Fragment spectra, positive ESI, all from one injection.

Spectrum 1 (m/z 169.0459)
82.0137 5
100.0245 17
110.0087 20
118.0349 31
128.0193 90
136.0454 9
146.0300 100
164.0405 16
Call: Probably not a sample metabolite as such: magnesium adduct ion, MgC5H9N2O3+. Estimated probability 0.93. RT = 1.0 min

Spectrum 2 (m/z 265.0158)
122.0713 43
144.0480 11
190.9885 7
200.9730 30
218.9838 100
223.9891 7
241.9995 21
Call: Reads as metal adduct ion. Estimated probability 0.66. RT = 1.0 min

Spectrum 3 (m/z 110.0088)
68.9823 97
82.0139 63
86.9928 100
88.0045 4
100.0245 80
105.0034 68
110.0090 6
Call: Probably not a sample metabolite as such: magnesium adduct ion, MgC3H4NO2+. Estimated probability 0.97. RT = 1.0 min

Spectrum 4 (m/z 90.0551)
56.9651 6
61.0288 5 C2H5O2+ (loss of CH3N)
72.0446 35 C3H6NO+ (loss of H2O)
72.0811 13
88.0043 3
90.0551 100 C3H8NO2+ (precursor)
Call: Ion C3H8NO2+, likely [M+H]+ of C3H7NO2; structure open. Estimated probability 0.74. RT = 1.1 min.
Ranked candidates for C3H7NO2 [M+H]+: Alanine, CC(N)C(=O)O, p=0.17 | 1-amino-1-hydroxypropan-2-one, CC(=O)C(N)O, p=0.06 | Lactamide, CC(O)C(N)=O, p=0.03 | other, p=0.74

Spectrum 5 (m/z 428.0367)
136.0619 100 C5H6N5+
348.0707 12 C10H15N5O7P+ (loss of HPO3)
428.0370 12 C10H16N5O10P2+ (precursor)
Call: [M+H]+ of C10H15N5O10P2; best candidate, uncertain: Adenosine 5'-diphosphate, Nc1ncnc2c1ncn2C1OC(COP(=O)(O)OP(=O)(O)O)C(O)C1O. Class: Purine nucleotides. Estimated probability 0.69. RT = 1.2 min.
Ranked candidates for C10H15N5O10P2 [M+H]+: Adenosine 5'-diphosphate, Nc1ncnc2c1ncn2C1OC(COP(=O)(O)OP(=O)(O)O)C(O)C1O, p=0.69 | Adenosine 3',5'-diphosphate, Nc1ncnc2c1ncn2C1OC(COP(=O)(O)O)C(OP(=O)(O)O)C1O, p=0.05 | other, p=0.26

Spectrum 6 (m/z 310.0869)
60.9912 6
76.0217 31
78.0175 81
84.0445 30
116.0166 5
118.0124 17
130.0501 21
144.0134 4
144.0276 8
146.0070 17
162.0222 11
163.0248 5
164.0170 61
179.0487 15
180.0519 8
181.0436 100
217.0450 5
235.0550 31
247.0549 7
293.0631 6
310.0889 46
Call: Precursor loses C2H5NO2 to 235.0550, C5H7NO3 to 181.0436. Small ions: 130.0501 C5H8NO3+, 84.0445 C4H6NO+. Possible markers: 84.0445 (glutamate or glutamine fragment). Formula: undetermined. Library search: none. RT = 1.2 min

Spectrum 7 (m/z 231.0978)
70.0653 44 C4H8N+
88.0395 29 C3H6NO2+
116.0707 100 C5H10NO2+
125.0713 7 C6H9N2O+
168.0658 4 C8H10NO3+ (loss of CH5NO2)
171.0766 34 C7H11N2O3+ (loss of C2H4O2)
185.0378 5
185.0921 5 C8H13N2O3+ (loss of CH2O2)
195.0773 9 C9H11N2O3+ (loss of 2 H2O)
196.0608 70 C9H10NO4+ (loss of H2O + NH3)
213.0871 33 C9H13N2O4+ (loss of H2O)
214.0710 7 C9H12NO5+ (loss of NH3)
231.0979 71 C9H15N2O5+ (precursor)
Call: [M+H]+ of C9H14N2O5; probably Aspartyl-proline, NC(CC(=O)O)C(=O)N1CCCC1C(=O)O or a near isomer. Class: Carboxylic acids and derivatives. Estimated probability 0.71. RT = 1.2 min.
Ranked candidates for C9H14N2O5 [M+H]+: Aspartyl-proline, NC(CC(=O)O)C(=O)N1CCCC1C(=O)O, p=0.71 | other, p=0.29

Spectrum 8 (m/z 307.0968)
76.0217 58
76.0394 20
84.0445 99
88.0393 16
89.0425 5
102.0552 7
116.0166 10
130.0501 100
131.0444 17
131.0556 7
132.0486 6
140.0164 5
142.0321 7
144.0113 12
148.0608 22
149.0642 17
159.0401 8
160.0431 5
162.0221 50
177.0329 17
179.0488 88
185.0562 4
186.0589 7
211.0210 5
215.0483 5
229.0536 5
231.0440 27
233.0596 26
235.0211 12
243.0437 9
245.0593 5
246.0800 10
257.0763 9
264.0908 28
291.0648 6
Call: The ion is C10H16N3O8+. What was isolated is the M+1 isotope of that ion. RT = 1.2 min

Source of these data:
MS platform: Q Exactive HF
Preparation in this study: Untargeted LC-MS on Q Exactive HF with data-dependent acquisition, reversed-phase and HILIC, positive mode.
Run type: pooled QC
Method: reversed-phase LC, positive mode, DDA
Dataset: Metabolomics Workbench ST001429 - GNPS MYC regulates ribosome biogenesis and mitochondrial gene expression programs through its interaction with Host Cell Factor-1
